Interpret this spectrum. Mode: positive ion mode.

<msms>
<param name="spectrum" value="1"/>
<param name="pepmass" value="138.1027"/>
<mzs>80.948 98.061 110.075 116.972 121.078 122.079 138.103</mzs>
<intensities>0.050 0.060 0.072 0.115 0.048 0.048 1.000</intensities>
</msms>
Composition C7H12N3+; not identified further. A better scan would help confirm this. It comes off at 13.3 min.

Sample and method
Organism or sample type: Citrus sinensis
Acquired on: maXis 4G
Preparation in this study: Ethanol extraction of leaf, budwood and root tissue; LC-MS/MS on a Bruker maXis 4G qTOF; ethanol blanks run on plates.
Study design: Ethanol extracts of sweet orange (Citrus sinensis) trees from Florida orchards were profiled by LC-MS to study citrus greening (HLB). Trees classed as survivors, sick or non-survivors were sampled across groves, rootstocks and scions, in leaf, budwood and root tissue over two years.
Setting: orchard grove
Genotype: rootstock Swingle
Disease rating: 3.5
Extract: ethanol
Strain: Hamlin scion
Health: Sick
Material: Leaf
Data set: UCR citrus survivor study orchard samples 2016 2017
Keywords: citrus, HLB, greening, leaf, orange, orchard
